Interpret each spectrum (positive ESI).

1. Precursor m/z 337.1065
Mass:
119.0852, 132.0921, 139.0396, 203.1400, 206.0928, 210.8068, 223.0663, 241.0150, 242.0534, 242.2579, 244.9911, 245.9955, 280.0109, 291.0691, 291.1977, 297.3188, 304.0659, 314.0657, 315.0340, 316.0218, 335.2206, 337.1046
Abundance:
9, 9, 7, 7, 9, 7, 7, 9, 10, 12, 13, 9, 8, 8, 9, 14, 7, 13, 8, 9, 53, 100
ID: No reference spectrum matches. No formula scored well. By mass alone: 139.0396 C7H7O3+, 119.0852 C9H11+. Retention 7.4 min.

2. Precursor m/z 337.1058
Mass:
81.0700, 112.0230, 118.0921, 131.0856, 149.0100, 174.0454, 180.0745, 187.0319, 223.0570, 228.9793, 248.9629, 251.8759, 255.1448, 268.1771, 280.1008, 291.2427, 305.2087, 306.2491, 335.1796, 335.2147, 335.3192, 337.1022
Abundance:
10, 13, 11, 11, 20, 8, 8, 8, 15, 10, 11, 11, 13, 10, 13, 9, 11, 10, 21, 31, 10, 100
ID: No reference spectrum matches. No formula scored well. By mass alone: 131.0856 C10H11+, 81.0700 C6H9+. Retention 7.8 min.

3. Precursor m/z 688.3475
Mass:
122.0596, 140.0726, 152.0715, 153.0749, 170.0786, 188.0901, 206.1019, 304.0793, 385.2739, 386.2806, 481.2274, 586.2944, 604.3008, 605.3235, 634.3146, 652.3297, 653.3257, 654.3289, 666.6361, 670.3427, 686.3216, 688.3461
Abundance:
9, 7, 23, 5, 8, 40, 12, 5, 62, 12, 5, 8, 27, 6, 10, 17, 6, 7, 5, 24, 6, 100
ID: Assigned ions: 206.1019 C8H16NO5+, 152.0715 C8H10NO2+. Tentative composition C33H55NO12P+. Confidence 0.60. Retention 7.8 min.
Structure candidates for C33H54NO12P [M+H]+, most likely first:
  CCC=CCC=CCC=CCC=CCC=CCC=CCCC(=O)OC(CO)COP(=O)(O)OCCNCC1(O)OCC(O)C(O)C1O: 0.18
  CCC=CCC=CCC=CCC=CCC=CCC=CCCC(=O)OCC(O)COP(=O)(O)OCCNCC1(O)OCC(O)C(O)C1O: 0.18
  not listed: 0.64

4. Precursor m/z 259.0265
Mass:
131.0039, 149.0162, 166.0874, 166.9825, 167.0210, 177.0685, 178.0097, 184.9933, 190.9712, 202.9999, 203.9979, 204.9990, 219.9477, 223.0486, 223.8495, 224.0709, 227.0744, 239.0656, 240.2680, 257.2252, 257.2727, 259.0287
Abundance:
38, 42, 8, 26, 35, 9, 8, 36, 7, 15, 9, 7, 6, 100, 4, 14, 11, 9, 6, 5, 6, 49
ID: Likely metal adduct ion. Confidence 0.63. Retention 7.6 min.

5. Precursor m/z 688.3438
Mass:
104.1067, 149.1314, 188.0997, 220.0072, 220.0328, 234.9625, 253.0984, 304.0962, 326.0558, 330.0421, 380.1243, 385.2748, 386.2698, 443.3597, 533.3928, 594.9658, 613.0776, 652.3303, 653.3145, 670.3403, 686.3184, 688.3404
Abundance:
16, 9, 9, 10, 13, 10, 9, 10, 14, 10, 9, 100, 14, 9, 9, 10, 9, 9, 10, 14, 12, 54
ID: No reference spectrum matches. No formula scored well. By mass alone: 104.1067 C5H14NO+. Often a marker: 104.1067 (choline); isomers are possible. Retention 7.7 min.

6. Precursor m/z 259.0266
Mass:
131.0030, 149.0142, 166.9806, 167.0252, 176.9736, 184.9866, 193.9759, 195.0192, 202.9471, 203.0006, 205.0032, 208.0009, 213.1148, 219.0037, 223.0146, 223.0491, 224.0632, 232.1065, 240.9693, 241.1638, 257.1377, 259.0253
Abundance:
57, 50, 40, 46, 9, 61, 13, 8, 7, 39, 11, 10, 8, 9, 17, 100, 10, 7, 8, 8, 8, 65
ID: Likely iron adduct ion: FeC9H15O5+. Confidence 0.80. Retention 7.6 min.

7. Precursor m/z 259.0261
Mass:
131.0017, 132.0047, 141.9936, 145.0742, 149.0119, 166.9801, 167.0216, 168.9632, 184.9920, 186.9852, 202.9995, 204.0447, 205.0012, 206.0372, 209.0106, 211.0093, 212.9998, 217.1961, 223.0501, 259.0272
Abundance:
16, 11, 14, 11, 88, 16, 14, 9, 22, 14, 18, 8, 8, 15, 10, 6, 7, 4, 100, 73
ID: Likely metal adduct ion. Confidence 0.63. Retention 7.6 min.

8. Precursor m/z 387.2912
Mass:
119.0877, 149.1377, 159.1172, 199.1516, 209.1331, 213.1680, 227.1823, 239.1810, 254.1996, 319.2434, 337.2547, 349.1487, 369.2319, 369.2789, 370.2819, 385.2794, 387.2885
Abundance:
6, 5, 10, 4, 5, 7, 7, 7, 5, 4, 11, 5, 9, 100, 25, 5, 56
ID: C25H39O3+; most likely C25H38O3 as [M+H]+. No structure assigned. This scan alone may not settle the call. Confidence 0.75. Retention 7.5 min.

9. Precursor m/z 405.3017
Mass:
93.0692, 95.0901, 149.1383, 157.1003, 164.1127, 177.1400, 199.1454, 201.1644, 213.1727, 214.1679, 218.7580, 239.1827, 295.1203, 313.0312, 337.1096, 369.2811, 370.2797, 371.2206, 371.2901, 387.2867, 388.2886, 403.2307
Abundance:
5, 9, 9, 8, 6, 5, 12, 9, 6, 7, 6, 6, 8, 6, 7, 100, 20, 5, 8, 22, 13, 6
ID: Peaks explained: 369.2811 C25H37O2+, 201.1644 C15H21+. Tentative composition C25H41O4+. Confidence 0.85. Retention 7.5 min.

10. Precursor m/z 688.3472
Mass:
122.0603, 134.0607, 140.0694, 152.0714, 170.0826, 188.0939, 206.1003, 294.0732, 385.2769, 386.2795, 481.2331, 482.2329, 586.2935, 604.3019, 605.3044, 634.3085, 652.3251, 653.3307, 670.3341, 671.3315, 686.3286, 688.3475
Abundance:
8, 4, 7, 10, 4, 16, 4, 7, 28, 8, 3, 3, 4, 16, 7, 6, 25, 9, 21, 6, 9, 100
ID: [M+H]+ of C33H54NO12P; a weak lead is CCC=CCC=CCC=CCC=CCC=CCC=CCCC(=O)OC(CO)COP(=O)(O)OCCNCC1(O)OCC(O)C(O)C1O or something close to it. This scan alone may not settle the call. Confidence 0.50. Retention 7.8 min.
Structure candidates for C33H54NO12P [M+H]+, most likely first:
  CCC=CCC=CCC=CCC=CCC=CCC=CCCC(=O)OC(CO)COP(=O)(O)OCCNCC1(O)OCC(O)C(O)C1O: 0.27
  CCC=CCC=CCC=CCC=CCC=CCC=CCCC(=O)OCC(O)COP(=O)(O)OCCNCC1(O)OCC(O)C(O)C1O: 0.24
  not listed: 0.49

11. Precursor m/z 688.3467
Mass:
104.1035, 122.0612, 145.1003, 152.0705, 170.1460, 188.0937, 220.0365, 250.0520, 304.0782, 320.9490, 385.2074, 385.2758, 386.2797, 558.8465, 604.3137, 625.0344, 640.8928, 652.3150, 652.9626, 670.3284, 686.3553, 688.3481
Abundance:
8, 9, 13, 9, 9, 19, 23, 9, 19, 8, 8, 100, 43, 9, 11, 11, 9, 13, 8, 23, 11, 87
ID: [M+H]+ of C33H54NO12P; a weak lead is CCC=CCC=CCC=CCC=CCC=CCC=CCCC(=O)OC(CO)COP(=O)(O)OCCNCC1(O)OCC(O)C(O)C1O or something close to it. This scan alone may not settle the call. Confidence 0.50. Retention 7.7 min.
Structure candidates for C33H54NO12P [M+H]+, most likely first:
  CCC=CCC=CCC=CCC=CCC=CCC=CCCC(=O)OC(CO)COP(=O)(O)OCCNCC1(O)OCC(O)C(O)C1O: 0.27
  CCC=CCC=CCC=CCC=CCC=CCC=CCCC(=O)OCC(O)COP(=O)(O)OCCNCC1(O)OCC(O)C(O)C1O: 0.24
  not listed: 0.49

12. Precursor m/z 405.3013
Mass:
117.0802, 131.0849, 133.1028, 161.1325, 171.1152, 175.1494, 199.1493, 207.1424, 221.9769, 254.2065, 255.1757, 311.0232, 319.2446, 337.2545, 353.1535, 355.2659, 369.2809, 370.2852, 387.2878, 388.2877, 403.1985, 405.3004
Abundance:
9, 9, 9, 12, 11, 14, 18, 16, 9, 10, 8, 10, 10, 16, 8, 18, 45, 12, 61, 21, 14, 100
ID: Fragments: 387.2878 C25H39O3+, 369.2809 C25H37O2+, 199.1493 C15H19+. Composition C25H41O4+; not identified further. Retention 7.3 min.

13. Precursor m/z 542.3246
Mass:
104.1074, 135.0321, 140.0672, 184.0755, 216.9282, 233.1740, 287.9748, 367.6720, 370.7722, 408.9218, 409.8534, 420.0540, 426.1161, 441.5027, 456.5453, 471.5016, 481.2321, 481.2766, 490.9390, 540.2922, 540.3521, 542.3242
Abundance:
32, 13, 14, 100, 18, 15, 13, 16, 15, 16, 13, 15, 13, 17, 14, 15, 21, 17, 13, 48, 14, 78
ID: A weak lead: LPC 20:5, C28H48NO7P, [M+H]+. Some main peaks are unassigned, so the spectrum may be mixed. Retention 7.7 min.

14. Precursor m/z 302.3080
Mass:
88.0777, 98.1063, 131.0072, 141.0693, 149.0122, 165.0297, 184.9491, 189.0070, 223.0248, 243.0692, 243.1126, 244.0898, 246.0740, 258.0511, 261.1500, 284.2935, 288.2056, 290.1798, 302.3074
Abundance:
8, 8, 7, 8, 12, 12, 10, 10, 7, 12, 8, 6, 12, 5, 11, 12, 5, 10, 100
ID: Tentative composition C18H40NO2+. This scan alone may not settle the call. Retention 7.4 min.

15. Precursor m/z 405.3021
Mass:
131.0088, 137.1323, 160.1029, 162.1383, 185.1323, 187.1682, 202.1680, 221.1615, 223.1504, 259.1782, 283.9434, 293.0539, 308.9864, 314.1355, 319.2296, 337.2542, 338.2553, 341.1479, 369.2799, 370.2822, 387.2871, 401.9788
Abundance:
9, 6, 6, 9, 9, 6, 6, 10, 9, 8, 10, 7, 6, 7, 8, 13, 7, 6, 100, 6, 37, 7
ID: Fragments: 369.2799 C25H37O2+, 337.2542 C24H33O+. C25H41O4+; most likely C25H40O4 as [M+H]+. No structure assigned. Confidence 0.79. Retention 7.5 min.

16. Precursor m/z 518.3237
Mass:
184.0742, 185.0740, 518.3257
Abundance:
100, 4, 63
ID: A weak lead: LPC 18:3, C26H48NO7P, [M+H]+. This scan alone may not settle the call. Confidence 0.55. Retention 7.5 min.

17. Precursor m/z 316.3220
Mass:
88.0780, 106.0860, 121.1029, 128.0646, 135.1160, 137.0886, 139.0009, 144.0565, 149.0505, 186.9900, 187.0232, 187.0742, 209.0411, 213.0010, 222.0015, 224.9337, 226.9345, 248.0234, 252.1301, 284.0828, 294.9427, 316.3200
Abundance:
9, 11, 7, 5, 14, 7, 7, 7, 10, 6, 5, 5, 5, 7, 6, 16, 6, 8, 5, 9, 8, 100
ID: Tentative composition C19H42NO2+. This scan alone may not settle the call. Retention 7.4 min.

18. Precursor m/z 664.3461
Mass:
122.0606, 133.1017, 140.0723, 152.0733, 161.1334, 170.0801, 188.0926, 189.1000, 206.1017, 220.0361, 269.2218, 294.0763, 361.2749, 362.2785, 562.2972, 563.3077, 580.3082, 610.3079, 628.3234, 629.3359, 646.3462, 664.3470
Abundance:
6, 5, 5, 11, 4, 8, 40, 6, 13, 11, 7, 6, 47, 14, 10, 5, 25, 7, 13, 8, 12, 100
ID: Fragments: 361.2749 C23H37O3+, 188.0926 C8H14NO4+. C31H55NO12P+; most likely C31H54NO12P as [M+H]+. No structure assigned. Confidence 0.77. Retention 7.8 min.
Structure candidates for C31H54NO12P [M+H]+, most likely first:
  CCCCCC=CCC=CCC=CCC=CCCCC(=O)OC(CO)COP(=O)(O)OCCNCC1(O)OCC(O)C(O)C1O (in silico): 0.13
  CCCCCC=CCC=CCC=CCC=CCCCC(=O)OCC(O)COP(=O)(O)OCCNCC1(O)OCC(O)C(O)C1O (in silico): 0.06
  not listed: 0.81

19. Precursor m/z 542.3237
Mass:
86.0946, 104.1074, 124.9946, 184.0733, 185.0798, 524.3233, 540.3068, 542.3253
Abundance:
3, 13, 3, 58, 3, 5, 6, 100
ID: Assigned ions: 185.0798 C9H13O4+, 184.0733 C5H15NO4P+, 104.1074 C5H14NO+. Probably LPC 20:5, C28H48NO7P, as [M+H]+. Confidence 0.79. Retention 7.6 min.

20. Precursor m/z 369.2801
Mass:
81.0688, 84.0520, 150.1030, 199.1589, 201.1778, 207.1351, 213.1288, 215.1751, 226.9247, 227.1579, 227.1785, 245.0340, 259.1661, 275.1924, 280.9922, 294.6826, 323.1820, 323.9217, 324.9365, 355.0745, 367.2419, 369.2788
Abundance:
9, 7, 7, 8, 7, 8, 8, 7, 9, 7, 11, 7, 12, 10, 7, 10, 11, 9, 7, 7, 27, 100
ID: Fragments: 227.1785 C17H23+, 213.1288 C15H17O+. Tentative composition C25H37O2+. Retention 7.5 min.

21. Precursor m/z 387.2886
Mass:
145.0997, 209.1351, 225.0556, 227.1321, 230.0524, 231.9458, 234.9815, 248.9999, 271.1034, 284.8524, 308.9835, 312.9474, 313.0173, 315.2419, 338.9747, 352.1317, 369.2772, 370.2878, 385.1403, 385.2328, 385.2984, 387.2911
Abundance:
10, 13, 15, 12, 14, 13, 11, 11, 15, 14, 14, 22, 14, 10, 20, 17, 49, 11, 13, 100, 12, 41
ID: Composition C25H39O3+; not identified further. This scan alone may not settle the call. Some main peaks are unassigned, so the spectrum may be mixed. Retention 7.5 min.

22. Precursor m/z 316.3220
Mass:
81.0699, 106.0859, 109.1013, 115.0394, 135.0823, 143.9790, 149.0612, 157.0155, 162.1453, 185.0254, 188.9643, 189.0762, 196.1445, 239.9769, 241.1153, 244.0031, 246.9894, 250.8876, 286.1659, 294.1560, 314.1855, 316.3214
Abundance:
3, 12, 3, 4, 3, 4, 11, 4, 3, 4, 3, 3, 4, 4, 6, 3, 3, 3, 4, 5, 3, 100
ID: Peaks explained: 106.0859 C4H12NO2+, 81.0699 C6H9+. Tentative composition C19H42NO2+. Retention 7.5 min.

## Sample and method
Source: Mus musculus
Mass spectrometer: maXis
Project: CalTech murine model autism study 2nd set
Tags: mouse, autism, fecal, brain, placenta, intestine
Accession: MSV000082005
